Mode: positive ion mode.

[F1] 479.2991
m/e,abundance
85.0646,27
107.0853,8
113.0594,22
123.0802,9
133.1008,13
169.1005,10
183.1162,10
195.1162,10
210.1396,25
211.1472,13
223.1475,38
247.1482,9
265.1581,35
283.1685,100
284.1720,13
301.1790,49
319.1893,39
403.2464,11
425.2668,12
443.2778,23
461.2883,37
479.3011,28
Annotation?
Likely formula C27H42O7 ([M+H]+, ion C27H43O7+). Class: Steroids and steroid derivatives. Confidence 0.99. Retention 4.5 min.
Peaks: 85.0646 = C5H9O+ | 107.0853 = C8H11+ | 113.0594 = C6H9O2+ | 123.0802 = C8H11O+ | 133.1008 = C10H13+ | 169.1005 = C13H13+ | 183.1162 = C14H15+ | 195.1162 = C15H15+ | 210.1396 = C16H18+• | 211.1472 = C16H19+ | 223.1475 = C17H19+ | 247.1482 = C19H19+ | 301.1790 = C19H25O3+ | 319.1893 = C19H27O4+ | 403.2464 = C24H35O5+ (loss of C3H8O2) | 425.2668 = C27H37O4+ (loss of 3 H2O) | 443.2778 = C27H39O5+ (loss of 2 H2O) | 461.2883 = C27H41O6+ (loss of H2O) | 479.3011 = C27H43O7+ (precursor)

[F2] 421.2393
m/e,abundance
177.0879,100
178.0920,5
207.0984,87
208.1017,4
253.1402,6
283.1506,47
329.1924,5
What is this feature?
Likely COCOCN(COC)c1nc(N(COC)COC)nc(N(COC)COC)n1 (C16H32N6O7, [M+H]+). Class: Organonitrogen compounds. Confidence 0.76. Retention 4.5 min.
Chance of each structure for C16H32N6O7 [M+H]+: COCOCN(COC)c1nc(N(COC)COC)nc(N(COC)COC)n1: 0.76 | not listed: 0.24
Peaks: 177.0879 = C7H9N6+ | 207.0984 = C8H11N6O+ | 329.1924 = C13H25N6O4+ (loss of C3H8O3)

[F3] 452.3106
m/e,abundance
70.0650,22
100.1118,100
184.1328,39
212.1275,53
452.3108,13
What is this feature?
Likely formula C24H41N3O5 ([M+H]+, ion C24H42N3O5+). Class: Peptidomimetics. Confidence 0.81. Retention 4.6 min.
Peaks: 70.0650 = C4H8N+ | 100.1118 = C6H14N+ | 184.1328 = C10H18NO2+ | 212.1275 = C11H18NO3+ | 452.3108 = C24H42N3O5+ (precursor)

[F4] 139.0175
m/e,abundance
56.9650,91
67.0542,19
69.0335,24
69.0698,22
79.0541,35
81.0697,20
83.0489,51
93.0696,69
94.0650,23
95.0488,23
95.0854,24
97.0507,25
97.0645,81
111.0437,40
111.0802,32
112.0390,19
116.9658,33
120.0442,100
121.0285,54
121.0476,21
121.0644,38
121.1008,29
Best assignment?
Probably not a sample metabolite as such: calcium adduct ion, CaC4H7N2O+. This scan alone may not settle the call. Confidence 0.77. Retention 4.6 min.

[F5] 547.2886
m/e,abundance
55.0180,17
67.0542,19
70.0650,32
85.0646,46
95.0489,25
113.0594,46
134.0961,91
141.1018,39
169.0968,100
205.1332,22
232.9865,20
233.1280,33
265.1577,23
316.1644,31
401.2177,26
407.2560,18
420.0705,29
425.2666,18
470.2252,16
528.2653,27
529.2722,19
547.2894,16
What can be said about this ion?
Low-mass fragments fit 169.0968 C8H13N2O2+, 141.1018 C7H13N2O+, 134.0961 C9H12N+, 113.0594 C6H9O2+, 95.0489 C6H7O+, 85.0646 C5H9O+, 70.0650 C4H8N+, 67.0542 C5H7+, 55.0180 C3H3O+. Retention 4.6 min.

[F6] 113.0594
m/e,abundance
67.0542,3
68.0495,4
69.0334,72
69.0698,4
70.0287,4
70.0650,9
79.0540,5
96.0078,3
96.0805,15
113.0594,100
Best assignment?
Low-mass fragments fit 79.0540 C6H7+, 70.0287 C3H4NO+, 69.0698 C5H9+, 69.0334 C4H5O+, 68.0495 C4H6N+. Retention 4.7 min.

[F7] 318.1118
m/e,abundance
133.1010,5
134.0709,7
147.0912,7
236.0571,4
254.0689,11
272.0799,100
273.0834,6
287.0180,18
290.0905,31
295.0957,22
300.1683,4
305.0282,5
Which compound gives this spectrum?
Low-mass fragments fit 147.0912 C9H11N2+, 134.0709 C7H8N3+. Retention 4.7 min.

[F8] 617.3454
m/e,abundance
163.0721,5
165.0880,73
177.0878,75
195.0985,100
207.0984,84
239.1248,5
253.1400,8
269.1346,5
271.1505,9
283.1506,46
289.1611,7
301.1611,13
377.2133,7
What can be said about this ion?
Best ion formula, uncertain: C23H45N12O8+. Confidence 0.60. Retention 4.7 min.
Chance of each structure for C23H44N12O8 [M+H]+: COCN(COC)c1nc(NCNc2nc(N(COC)COC)nc(N(COC)COC)n2)nc(N(COC)COC)n1: 0.21 | not listed: 0.79
Peaks: 163.0721 = C6H7N6+ | 165.0880 = C6H9N6+ | 177.0878 = C7H9N6+ | 195.0985 = C7H11N6O+ | 207.0984 = C8H11N6O+ | 239.1248 = C9H15N6O2+ | 253.1400 = C10H17N6O2+ | 271.1505 = C10H19N6O3+ | 283.1506 = C11H19N6O3+ | 289.1611 = C10H21N6O4+ | 301.1611 = C11H21N6O4+ | 377.2133 = C14H29N6O6+

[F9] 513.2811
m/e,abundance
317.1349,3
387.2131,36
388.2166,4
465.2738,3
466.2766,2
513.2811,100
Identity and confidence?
Likely formula C28H42O7 ([M+Na]+, ion C28H42NaO7+). Confidence 0.78. Retention 4.8 min.
Peaks: 317.1349 = C16H22NaO5+ | 387.2131 = C21H32NaO5+ | 513.2811 = C28H42NaO7+ (precursor)

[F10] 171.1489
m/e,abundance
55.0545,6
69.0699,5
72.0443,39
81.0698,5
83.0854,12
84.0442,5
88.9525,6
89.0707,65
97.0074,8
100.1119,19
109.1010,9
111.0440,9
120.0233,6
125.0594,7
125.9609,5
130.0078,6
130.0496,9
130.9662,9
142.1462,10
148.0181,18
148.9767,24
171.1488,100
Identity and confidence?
Likely formula C9H18N2O ([M+H]+, ion C9H19N2O+). Confidence 0.86. Retention 4.8 min.
Peaks: 55.0545 = C4H7+ | 69.0699 = C5H9+ | 72.0443 = C3H6NO+ (loss of C6H13N) | 81.0698 = C6H9+ (loss of C3H10N2O) | 83.0854 = C6H11+ (loss of C3H8N2O) | 84.0442 = C4H6NO+ (loss of C5H13N) | 89.0707 = C3H9N2O+ (loss of C6H10) | 100.1119 = C6H14N+ (loss of C3H5NO) | 109.1010 = C8H13+ (loss of CH6N2O) | 171.1488 = C9H19N2O+ (precursor)

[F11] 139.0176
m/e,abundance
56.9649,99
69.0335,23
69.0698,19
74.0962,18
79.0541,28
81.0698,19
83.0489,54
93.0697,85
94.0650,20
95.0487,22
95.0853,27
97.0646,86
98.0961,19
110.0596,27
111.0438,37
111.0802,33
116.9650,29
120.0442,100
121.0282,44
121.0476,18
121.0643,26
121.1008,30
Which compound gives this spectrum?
No annotation. Retention 4.8 min.

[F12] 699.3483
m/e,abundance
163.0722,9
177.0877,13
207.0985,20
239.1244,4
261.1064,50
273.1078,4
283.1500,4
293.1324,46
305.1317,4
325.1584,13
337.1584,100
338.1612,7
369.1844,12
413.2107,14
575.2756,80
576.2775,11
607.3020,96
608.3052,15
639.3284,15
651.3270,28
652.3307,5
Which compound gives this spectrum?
Losses from the precursor: C2H4O2 to 639.3284. Retention 4.9 min.

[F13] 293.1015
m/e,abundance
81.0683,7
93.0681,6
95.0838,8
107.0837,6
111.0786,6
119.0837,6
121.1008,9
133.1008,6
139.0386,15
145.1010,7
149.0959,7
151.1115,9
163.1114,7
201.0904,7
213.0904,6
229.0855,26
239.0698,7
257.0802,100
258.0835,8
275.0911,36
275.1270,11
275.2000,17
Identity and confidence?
Likely Altenuene, COc1cc(O)c2c(c1)C1=CC(O)C(O)CC1(C)OC2=O or a close isomer (C15H16O6, [M+H]+). Confidence 0.70. Retention 4.9 min.
Chance of each structure for C15H16O6 [M+H]+: Altenuene, COc1cc(O)c2c(c1)C1=CC(O)C(O)CC1(C)OC2=O: 0.48 | not listed: 0.52
Peaks: 121.1008 = C9H13+ | 133.1008 = C10H13+ | 139.0386 = C7H7O3+ | 145.1010 = C11H13+ | 149.0959 = C10H13O+ | 163.1114 = C11H15O+ | 201.0904 = C13H13O2+ (loss of C2H4O4) | 213.0904 = C14H13O2+ (loss of CH4O4) | 229.0855 = C14H13O3+ (loss of CH2O2 + H2O) | 239.0698 = C15H11O3+ (loss of 3 H2O) | 257.0802 = C15H13O4+ (loss of 2 H2O) | 275.0911 = C15H15O5+ (loss of H2O)

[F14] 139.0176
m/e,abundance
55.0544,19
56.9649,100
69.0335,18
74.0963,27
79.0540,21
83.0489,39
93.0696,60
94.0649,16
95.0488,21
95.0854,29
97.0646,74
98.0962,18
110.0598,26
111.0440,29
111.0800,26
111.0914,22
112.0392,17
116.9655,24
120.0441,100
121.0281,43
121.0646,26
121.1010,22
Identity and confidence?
Probably not a sample metabolite as such: calcium adduct ion, CaC4H7N2O+. This scan alone may not settle the call. Confidence 0.77. Retention 5.0 min.

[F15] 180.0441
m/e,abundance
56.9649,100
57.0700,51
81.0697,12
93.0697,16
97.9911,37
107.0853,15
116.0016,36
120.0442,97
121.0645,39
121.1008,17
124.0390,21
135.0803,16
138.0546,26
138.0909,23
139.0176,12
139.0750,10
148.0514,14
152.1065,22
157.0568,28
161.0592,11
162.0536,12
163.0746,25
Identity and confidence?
Low-mass fragments fit 57.0700 C4H9+. Retention 5.0 min.

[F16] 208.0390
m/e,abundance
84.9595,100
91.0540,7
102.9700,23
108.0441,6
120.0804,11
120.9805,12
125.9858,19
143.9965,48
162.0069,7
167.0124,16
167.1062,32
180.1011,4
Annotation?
Probably not a sample metabolite as such: calcium adduct ion, CaC7H10N3O2+. Confidence 0.53. Retention 5.1 min.

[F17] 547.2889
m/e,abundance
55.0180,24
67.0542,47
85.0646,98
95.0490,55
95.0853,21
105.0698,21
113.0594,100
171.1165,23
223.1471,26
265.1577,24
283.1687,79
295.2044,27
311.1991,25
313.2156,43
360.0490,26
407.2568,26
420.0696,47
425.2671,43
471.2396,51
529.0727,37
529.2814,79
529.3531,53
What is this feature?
Likely formula C30H42O9 ([M+H]+, ion C30H43O9+). Confidence 0.76. Retention 5.1 min.
Peaks: 55.0180 = C3H3O+ | 67.0542 = C5H7+ | 85.0646 = C5H9O+ | 95.0490 = C6H7O+ | 95.0853 = C7H11+ | 105.0698 = C8H9+ | 113.0594 = C6H9O2+ | 171.1165 = C13H15+ | 223.1471 = C17H19+ | 265.1577 = C19H21O+ | 283.1687 = C19H23O2+ | 295.2044 = C21H27O+ | 311.1991 = C21H27O2+ | 313.2156 = C21H29O2+ | 407.2568 = C27H35O3+ | 425.2671 = C27H37O4+

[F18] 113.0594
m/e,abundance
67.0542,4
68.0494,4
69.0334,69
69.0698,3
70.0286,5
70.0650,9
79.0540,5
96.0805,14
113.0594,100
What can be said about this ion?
Low-mass fragments fit 79.0540 C6H7+, 70.0286 C3H4NO+, 69.0334 C4H5O+, 68.0494 C4H6N+, 67.0542 C5H7+. Retention 5.1 min.

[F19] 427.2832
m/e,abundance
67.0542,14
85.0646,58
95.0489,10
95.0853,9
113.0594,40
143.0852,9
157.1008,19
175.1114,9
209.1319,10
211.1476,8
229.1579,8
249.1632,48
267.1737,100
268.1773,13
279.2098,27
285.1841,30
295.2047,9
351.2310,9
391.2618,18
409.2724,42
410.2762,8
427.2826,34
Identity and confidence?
Composition C27H39O4+; not identified further. This scan alone may not settle the call. Confidence 0.98. Retention 5.1 min.
Peaks: 67.0542 = C5H7+ | 85.0646 = C5H9O+ | 95.0489 = C6H7O+ | 95.0853 = C7H11+ | 113.0594 = C6H9O2+ | 143.0852 = C11H11+ | 157.1008 = C12H13+ | 175.1114 = C12H15O+ | 209.1319 = C16H17+ | 211.1476 = C16H19+ | 229.1579 = C16H21O+ | 249.1632 = C19H21+ | 267.1737 = C19H23O+ | 279.2098 = C21H27+ | 285.1841 = C19H25O2+ | 295.2047 = C21H27O+ | 351.2310 = C24H31O2+ (loss of C3H8O2) | 391.2618 = C27H35O2+ (loss of 2 H2O) | 409.2724 = C27H37O3+ (loss of H2O) | 427.2826 = C27H39O4+ (precursor)

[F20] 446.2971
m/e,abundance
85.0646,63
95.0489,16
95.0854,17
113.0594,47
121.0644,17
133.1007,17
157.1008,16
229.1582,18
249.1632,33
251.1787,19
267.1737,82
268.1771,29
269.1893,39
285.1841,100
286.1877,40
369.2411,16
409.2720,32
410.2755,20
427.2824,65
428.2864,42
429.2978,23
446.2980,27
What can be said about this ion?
Likely formula C27H40O5 ([M+H]+, ion C27H41O5+). The selected precursor is its M+1 isotope peak. Confidence 0.80. Retention 5.1 min.

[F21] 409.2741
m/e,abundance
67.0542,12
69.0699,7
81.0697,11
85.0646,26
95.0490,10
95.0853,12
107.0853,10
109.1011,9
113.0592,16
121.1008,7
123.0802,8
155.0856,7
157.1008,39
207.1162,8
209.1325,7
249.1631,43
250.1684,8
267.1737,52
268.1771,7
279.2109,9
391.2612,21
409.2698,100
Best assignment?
Low-mass fragments fit 157.1008 C12H13+, 155.0856 C12H11+, 123.0802 C8H11O+, 121.1008 C9H13+, 113.0592 C6H9O2+, 109.1011 C8H13+, 107.0853 C8H11+, 95.0853 C7H11+, 95.0490 C6H7O+, 85.0646 C5H9O+, 81.0697 C6H9+, 69.0699 C5H9+, 67.0542 C5H7+. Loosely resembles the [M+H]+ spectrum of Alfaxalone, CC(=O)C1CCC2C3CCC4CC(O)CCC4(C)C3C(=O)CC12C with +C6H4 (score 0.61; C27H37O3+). Retention 5.1 min.

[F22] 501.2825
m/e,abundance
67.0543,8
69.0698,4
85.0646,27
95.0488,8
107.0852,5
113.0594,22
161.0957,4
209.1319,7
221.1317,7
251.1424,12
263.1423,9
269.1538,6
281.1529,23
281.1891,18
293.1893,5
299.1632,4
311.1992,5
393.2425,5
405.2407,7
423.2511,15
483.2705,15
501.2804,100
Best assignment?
Formula candidates: C29H41O7+ (94% of fragment height). Under C29H41O7+: peaks explained: 423.2511 C27H35O4+, 405.2407 C27H33O3+, 393.2425 C26H33O3+, 311.1992 C21H27O2+, 299.1632 C19H23O3+, 293.1893 C21H25O+, 281.1891 C20H25O+, 281.1529 C19H21O2+, 269.1538 C18H21O2+, 263.1423 C19H19O+, 251.1424 C18H19O+, 221.1317 C17H17+, 209.1319 C16H17+, 161.0957 C11H13O+, 113.0594 C6H9O2+, 107.0852 C8H11+, 95.0488 C6H7O+, 85.0646 C5H9O+, 69.0698 C5H9+, 67.0543 C5H7+. Retention 5.1 min.

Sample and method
Species: Alternaria
Acquired on: Q Exactive
Sample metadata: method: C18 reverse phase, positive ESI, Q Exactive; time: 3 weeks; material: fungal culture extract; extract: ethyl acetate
Project: Chemical and Genetic Fungal Diversity
MassIVE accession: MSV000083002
